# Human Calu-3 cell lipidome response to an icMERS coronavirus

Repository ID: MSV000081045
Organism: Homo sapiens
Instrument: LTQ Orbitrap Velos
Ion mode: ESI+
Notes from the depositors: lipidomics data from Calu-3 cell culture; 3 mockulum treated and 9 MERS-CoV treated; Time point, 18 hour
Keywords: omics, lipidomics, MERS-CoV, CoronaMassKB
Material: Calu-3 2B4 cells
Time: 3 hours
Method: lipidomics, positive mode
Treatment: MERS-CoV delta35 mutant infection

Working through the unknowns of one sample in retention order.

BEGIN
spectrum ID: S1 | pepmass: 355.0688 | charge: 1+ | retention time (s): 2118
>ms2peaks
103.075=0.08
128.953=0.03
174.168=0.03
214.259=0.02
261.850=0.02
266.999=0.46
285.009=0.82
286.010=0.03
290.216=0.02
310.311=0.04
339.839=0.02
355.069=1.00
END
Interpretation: Likely siloxane background ion.

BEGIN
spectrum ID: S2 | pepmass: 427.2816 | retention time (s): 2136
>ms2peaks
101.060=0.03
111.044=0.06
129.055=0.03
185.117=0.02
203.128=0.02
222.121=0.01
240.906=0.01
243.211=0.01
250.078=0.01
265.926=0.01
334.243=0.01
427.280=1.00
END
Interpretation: Tentative formulas, best first: C27H39O4+ 0.16. Low-mass fragments fit 129.055 C6H9O3+, 111.044 C6H7O2+, 101.060 C5H9O2+.

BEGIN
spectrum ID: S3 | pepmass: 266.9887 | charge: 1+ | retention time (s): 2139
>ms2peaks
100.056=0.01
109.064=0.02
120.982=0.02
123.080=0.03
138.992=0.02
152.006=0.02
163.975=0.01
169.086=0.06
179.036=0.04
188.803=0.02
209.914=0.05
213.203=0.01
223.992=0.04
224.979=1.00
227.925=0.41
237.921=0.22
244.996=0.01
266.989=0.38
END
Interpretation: Likely inorganic or metal-containing ion.

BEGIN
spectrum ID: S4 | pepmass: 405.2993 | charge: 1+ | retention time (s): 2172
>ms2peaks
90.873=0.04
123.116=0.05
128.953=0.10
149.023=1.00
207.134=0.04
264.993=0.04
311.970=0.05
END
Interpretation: Ion C25H41O4+, likely [M+H]+ of C25H40O4; structure open.
Peak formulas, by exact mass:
  m/z 149.023 C8H5O3+
  m/z 123.116 C9H15+

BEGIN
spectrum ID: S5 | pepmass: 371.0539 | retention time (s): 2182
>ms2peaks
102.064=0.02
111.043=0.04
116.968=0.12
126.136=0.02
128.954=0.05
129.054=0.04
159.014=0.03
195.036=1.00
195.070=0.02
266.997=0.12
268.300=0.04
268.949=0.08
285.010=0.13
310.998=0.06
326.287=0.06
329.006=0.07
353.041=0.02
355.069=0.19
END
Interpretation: Likely metal adduct ion. A better scan would help confirm this.

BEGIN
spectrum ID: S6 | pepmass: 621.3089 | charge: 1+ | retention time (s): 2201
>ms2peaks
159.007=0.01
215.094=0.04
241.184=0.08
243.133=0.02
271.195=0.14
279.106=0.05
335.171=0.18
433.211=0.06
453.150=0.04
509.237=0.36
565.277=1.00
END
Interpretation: The ion is C33H51O7P2+. A better scan would help confirm this.

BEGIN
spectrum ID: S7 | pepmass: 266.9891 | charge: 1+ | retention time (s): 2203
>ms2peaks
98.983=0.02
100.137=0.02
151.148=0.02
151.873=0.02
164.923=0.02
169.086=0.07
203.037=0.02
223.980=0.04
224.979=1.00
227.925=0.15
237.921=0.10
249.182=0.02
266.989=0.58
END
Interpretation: Likely inorganic or metal-containing ion.

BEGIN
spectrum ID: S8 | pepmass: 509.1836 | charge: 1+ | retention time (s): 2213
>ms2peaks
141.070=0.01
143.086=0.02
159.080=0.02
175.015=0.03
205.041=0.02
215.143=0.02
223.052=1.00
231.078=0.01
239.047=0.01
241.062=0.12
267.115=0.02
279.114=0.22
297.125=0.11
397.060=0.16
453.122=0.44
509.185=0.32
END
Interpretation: Likely metal adduct ion.

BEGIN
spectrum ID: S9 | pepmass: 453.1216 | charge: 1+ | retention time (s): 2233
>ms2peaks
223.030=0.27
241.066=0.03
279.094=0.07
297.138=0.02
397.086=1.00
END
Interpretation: Tentative formulas, best first: C16H22N4NaO10+ 0.11.

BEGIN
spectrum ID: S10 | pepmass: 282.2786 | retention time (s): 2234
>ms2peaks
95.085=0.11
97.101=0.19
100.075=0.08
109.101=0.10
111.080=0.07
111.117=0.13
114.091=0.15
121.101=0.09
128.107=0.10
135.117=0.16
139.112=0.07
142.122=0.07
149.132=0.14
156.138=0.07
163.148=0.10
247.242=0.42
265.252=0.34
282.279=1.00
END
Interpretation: A weak lead: FA 18:1 amide, C18H35NO, [M+H]+.
Peak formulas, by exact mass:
  m/z 282.279 precursor
  m/z 265.252 C18H33O+ (NH3 lost)
  m/z 247.242 C18H31+ (H2O + NH3 lost)
  m/z 156.138 C9H18NO+
  m/z 149.132 C11H17+
  m/z 142.122 C8H16NO+
  m/z 139.112 C9H15O+
  m/z 135.117 C10H15+
  m/z 128.107 C7H14NO+
  m/z 121.101 C9H13+
  m/z 114.091 C6H12NO+
  m/z 111.117 C8H15+
  m/z 111.080 C7H11O+
  m/z 109.101 C8H13+
  m/z 100.075 C5H10NO+
  m/z 97.101 C7H13+
  m/z 95.085 C7H11+

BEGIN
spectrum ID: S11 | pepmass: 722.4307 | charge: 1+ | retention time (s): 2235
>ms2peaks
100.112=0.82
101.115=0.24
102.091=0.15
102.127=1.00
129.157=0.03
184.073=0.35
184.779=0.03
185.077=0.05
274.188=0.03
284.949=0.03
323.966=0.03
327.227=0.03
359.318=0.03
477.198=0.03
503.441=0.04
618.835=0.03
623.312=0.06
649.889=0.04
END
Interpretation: Low-mass fragments fit 102.127 C6H16N+, 102.091 C5H12NO+, 100.112 C6H14N+.

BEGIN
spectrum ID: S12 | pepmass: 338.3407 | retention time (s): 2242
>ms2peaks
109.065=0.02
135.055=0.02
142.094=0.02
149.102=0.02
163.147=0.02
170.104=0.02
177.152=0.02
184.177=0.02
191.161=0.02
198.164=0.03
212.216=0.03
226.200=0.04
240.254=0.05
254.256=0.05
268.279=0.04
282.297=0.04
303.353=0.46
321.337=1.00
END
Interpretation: Best ion formula, uncertain: C22H44NO+.

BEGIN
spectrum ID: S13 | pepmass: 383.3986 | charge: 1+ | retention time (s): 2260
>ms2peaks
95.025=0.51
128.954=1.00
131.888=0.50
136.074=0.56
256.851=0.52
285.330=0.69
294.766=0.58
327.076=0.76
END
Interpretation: Best ion formula, uncertain: C24H51N2O+. A better scan would help confirm this.

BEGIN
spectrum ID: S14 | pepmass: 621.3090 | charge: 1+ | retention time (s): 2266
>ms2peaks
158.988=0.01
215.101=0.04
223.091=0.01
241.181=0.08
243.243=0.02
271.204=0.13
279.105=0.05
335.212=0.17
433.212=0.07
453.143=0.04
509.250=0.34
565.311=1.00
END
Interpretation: The ion is C33H51O7P2+. A better scan would help confirm this.

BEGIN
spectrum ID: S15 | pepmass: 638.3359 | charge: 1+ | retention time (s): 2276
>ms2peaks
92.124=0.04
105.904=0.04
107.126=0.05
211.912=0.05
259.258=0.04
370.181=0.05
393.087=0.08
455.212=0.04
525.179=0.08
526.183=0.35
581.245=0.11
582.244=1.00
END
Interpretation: Best ion formula, uncertain: C33H54NO7P2+. Another ion of the same compound would help confirm this. Much of the strong signal is not assigned to this ion.

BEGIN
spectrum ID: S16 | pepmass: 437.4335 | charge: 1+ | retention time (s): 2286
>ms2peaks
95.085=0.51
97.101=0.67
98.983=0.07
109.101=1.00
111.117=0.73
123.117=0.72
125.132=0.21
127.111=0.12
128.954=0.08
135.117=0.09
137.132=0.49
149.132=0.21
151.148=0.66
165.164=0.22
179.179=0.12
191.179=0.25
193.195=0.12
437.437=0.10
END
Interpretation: Ion C29H57O2+, likely [M+H]+ of C29H56O2; structure open.
Peak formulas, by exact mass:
  m/z 437.437 precursor
  m/z 193.195 C14H25+
  m/z 191.179 C14H23+
  m/z 179.179 C13H23+
  m/z 165.164 C12H21+
  m/z 151.148 C11H19+
  m/z 149.132 C11H17+
  m/z 137.132 C10H17+
  m/z 135.117 C10H15+
  m/z 127.111 C8H15O+
  m/z 125.132 C9H17+
  m/z 123.117 C9H15+
  m/z 111.117 C8H15+
  m/z 109.101 C8H13+
  m/z 97.101 C7H13+
  m/z 95.085 C7H11+

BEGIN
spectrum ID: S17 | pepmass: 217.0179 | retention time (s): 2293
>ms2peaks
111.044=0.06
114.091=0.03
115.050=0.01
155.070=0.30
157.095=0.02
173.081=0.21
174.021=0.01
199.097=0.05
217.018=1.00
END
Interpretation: Low-mass fragments fit 111.044 C6H7O2+.

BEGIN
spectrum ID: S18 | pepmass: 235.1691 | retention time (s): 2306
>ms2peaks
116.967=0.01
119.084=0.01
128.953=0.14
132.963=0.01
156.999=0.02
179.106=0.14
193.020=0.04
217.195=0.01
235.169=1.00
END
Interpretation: [M+H]+ of C15H22O2; best candidate, uncertain: 3,5-Ditert-butyl-4-hydroxybenzaldehyde, CC(C)(C)c1cc(C=O)cc(C(C)(C)C)c1O.

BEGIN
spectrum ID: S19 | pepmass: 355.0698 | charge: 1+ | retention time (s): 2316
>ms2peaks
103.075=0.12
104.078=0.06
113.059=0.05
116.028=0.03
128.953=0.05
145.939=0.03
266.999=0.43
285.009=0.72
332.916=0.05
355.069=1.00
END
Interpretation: Likely siloxane background ion.

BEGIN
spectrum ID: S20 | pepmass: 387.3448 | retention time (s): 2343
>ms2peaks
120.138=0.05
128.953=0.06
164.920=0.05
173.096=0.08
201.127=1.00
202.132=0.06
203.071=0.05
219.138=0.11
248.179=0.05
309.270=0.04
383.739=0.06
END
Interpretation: Tentative formulas, best first: C23H47O4+ 0.12.

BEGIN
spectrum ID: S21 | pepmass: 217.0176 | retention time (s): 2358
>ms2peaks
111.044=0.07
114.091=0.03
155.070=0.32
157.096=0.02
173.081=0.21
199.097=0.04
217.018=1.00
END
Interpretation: Low-mass fragments fit 111.044 C6H7O2+.

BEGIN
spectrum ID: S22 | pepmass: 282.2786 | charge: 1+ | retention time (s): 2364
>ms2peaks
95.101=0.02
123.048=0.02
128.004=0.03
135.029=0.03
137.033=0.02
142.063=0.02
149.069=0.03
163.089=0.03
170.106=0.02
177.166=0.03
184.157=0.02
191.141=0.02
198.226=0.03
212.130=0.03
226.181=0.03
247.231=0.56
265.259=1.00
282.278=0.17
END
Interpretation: Best ion formula, uncertain: C18H36NO+. Much of the strong signal is not assigned to this ion.

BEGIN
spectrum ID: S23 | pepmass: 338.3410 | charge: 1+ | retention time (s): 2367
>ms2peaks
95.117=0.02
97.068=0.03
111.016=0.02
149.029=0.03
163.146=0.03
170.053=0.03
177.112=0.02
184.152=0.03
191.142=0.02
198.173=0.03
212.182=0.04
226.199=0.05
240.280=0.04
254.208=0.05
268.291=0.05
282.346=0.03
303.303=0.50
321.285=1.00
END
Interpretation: The ion is C22H44NO+. A better scan would help confirm this. Much of the strong signal is not assigned to this ion.

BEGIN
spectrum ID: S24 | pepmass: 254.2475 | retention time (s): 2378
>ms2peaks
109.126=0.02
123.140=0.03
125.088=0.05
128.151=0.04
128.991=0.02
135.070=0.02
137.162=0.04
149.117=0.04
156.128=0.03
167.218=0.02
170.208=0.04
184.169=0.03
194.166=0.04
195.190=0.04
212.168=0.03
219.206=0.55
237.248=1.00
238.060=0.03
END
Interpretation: The ion is C16H32NO+. A better scan would help confirm this. Much of the strong signal is not assigned to this ion.

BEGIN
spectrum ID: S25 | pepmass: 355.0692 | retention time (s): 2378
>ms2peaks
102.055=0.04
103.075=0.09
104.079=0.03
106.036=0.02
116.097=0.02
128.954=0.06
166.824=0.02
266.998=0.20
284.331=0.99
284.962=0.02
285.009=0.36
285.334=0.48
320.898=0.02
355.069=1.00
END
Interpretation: Likely siloxane background ion.
